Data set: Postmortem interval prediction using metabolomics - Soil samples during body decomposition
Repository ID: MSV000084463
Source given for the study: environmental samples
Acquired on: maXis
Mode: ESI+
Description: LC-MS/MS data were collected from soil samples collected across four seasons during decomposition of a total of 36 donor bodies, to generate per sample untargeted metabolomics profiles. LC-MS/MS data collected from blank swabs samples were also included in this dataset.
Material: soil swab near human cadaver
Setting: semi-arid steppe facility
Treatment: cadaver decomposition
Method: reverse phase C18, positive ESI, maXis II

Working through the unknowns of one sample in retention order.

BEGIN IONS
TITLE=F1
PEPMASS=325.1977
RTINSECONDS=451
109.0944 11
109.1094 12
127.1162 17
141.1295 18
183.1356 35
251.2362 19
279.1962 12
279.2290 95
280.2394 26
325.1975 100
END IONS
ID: Formula: undetermined. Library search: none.

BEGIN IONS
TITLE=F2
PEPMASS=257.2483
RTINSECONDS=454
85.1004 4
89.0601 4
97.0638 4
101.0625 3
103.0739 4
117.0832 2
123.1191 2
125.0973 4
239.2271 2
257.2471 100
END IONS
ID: Tentative composition C16H33O2+.

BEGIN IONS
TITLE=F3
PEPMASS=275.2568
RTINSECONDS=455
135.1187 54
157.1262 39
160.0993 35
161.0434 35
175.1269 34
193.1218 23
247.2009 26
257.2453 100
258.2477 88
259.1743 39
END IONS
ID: Losses from the precursor: H2O to 257.2453. Formula: undetermined. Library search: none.

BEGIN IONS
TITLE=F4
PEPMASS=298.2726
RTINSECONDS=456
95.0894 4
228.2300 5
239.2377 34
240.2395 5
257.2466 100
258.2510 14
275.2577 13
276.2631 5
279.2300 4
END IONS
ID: The ion is C18H36NO2+. A better scan would help confirm this.
Fragment ions: 257.2466 C16H33O2+ loss of C2H3N | 239.2377 C16H31O+ loss of C2H5NO | 228.2300 C14H30NO+ loss of C4H6O

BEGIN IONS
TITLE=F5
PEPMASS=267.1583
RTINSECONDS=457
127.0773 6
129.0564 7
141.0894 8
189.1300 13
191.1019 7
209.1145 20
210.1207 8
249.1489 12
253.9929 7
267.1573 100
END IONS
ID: Tentative composition C15H23O4+.

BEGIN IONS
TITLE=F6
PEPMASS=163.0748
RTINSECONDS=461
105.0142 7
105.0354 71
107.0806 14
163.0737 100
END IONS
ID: The ion is C10H11O2+. A better scan would help confirm this.
Fragment ions: 163.0737 C10H11O2+ (precursor) | 105.0354 C7H5O+ loss of C3H6O
Possible structures (probability): 0.21 Allyl benzoate, C=CCOC(=O)c1ccccc1 as [M+H]+ | 0.14 Benzoylacetone, CC(=O)CC(=O)c1ccccc1 as [M+H]+ | 0.04 3-hydroxypropyl benzoate, O=C(OCCCO)c1ccccc1 as [M+H-H2O]+ | 0.61 not listed

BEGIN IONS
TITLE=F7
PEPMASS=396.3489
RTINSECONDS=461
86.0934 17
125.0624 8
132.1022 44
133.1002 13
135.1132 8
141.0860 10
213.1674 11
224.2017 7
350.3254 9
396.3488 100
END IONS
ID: The ion is C24H46NO3+. A better scan would help confirm this.

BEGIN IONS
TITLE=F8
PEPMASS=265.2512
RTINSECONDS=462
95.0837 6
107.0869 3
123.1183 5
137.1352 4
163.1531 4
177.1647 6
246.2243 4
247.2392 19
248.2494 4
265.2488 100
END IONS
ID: Losses from the precursor: H2O to 247.2392. Tentative formulas, best first: C18H33O+ (47% of fragment height). If C18H33O+: assigned ions: 247.2392 C18H31+, 177.1647 C13H21+, 123.1183 C9H15+, 107.0869 C8H11+, 95.0837 C7H11+. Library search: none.

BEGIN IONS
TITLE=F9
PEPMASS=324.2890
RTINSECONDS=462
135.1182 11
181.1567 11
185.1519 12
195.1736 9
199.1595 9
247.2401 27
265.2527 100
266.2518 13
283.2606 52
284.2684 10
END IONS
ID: Tentative composition C20H38NO2+.
Fragment ions: 283.2606 C18H35O2+ loss of C2H3N | 265.2527 C18H33O+ loss of C2H5NO | 247.2401 C18H31+ loss of C2H7NO2 | 195.1736 C13H23O+ | 185.1519 C11H21O2+ | 181.1567 C12H21O+ | 135.1182 C10H15+

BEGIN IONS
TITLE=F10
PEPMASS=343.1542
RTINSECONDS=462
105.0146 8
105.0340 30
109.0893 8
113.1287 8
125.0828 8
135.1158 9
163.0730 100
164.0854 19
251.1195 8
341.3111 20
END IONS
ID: Tentative composition C20H23O5+. Some main peaks are unassigned, so the spectrum may be mixed.

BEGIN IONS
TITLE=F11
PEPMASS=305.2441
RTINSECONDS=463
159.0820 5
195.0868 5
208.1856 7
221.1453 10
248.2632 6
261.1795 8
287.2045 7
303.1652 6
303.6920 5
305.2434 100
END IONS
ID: Tentative composition C18H34NaO2+. Another ion of the same compound would help confirm this.

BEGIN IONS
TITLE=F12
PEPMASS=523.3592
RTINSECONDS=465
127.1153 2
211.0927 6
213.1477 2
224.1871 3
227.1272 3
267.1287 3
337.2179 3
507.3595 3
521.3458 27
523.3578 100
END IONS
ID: The ion is C28H52NaO7+. Another ion of the same compound would help confirm this.

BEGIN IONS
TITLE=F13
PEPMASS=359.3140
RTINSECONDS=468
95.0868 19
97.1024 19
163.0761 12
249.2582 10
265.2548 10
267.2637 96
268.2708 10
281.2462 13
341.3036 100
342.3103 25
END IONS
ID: Likely formula C21H42O4 ([M+H]+, ion C21H43O4+). Likely class: Glycerolipids.
Fragment ions: 341.3036 C21H41O3+ loss of H2O | 281.2462 C18H33O2+ loss of C3H10O2 | 265.2548 C18H33O+ loss of C3H10O3 | 249.2582 C18H33+ | 97.1024 C7H13+ | 95.0868 C7H11+

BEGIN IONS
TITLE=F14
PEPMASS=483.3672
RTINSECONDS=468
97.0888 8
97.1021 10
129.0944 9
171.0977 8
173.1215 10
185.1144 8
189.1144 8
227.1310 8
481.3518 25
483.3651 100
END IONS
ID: Tentative composition C28H51O6+. Another ion of the same compound would help confirm this.

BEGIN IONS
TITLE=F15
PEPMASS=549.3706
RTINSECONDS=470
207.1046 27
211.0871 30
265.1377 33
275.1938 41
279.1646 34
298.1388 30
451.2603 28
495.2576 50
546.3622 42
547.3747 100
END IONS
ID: Tentative composition C30H54NaO7+. Another ion of the same compound would help confirm this.

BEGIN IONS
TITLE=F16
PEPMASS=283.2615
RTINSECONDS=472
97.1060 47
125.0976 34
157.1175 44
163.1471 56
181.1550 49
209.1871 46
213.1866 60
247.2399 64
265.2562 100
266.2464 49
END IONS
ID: The ion is C18H35O2+. Some main peaks are unassigned, so the spectrum may be mixed.

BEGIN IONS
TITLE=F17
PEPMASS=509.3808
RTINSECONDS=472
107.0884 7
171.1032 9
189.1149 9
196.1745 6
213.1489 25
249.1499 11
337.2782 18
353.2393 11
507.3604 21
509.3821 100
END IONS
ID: Tentative composition C30H53O6+. A better scan would help confirm this.

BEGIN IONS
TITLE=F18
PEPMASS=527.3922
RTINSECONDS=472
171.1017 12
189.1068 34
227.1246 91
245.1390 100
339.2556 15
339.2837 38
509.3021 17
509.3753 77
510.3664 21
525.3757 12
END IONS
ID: The ion is C30H55O7+. A better scan would help confirm this.

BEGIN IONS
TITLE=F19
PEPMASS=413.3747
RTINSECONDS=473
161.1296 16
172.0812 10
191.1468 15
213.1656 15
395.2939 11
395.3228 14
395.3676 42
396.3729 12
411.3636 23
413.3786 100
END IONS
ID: Tentative composition C29H49O+.

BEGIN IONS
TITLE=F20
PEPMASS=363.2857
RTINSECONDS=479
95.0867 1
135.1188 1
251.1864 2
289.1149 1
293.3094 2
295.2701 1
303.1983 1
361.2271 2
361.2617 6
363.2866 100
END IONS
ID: The ion is C21H40NaO3+. Another ion of the same compound would help confirm this.

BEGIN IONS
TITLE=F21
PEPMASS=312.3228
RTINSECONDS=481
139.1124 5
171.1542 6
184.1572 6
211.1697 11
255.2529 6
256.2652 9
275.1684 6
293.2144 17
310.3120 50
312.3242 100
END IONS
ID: Tentative composition C20H42NO+. A better scan would help confirm this.

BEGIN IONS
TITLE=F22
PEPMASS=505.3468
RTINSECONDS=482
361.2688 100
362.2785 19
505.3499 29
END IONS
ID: Tentative formulas, best first: C25H49N2O8+ (84% of fragment height). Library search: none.

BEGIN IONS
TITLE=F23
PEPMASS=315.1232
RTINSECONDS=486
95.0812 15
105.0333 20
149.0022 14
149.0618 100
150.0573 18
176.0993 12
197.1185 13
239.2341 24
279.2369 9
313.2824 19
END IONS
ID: The ion is C18H19O5+. A better scan would help confirm this. Some main peaks are unassigned, so the spectrum may be mixed.

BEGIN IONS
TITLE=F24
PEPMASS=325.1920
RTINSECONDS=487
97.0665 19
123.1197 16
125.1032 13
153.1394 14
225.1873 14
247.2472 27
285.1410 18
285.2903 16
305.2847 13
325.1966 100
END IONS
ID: By mass alone: 153.1394 C9H17N2+, 97.0665 C6H9O+. Formula: undetermined. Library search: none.

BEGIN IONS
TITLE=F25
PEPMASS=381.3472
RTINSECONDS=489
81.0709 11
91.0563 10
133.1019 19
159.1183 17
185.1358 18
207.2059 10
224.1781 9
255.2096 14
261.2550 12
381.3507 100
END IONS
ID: Tentative composition C28H45+. A better scan would help confirm this.

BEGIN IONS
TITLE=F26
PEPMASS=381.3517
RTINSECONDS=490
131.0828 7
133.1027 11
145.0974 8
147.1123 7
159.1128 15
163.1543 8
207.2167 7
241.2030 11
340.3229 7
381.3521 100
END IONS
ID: Tentative composition C28H45+. A better scan would help confirm this.

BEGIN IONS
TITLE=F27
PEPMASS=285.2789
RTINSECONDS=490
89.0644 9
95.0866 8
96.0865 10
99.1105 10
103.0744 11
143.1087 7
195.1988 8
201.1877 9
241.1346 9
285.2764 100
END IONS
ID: Tentative composition C18H37O2+. A better scan would help confirm this.

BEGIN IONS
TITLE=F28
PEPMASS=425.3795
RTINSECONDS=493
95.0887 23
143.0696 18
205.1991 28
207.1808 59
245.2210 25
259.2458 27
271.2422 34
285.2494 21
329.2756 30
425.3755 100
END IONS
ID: Tentative composition C30H49O+. A better scan would help confirm this. Some main peaks are unassigned, so the spectrum may be mixed.

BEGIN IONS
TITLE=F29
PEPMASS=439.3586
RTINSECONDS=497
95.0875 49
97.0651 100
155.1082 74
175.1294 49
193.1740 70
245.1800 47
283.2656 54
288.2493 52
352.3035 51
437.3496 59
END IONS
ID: Tentative composition C30H47O2+. A better scan would help confirm this.

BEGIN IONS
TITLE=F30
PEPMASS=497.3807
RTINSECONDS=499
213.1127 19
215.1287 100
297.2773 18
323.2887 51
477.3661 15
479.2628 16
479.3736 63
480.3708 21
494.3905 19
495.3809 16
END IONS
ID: Losses from the precursor: H2O to 479.3736. Formula: undetermined. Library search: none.
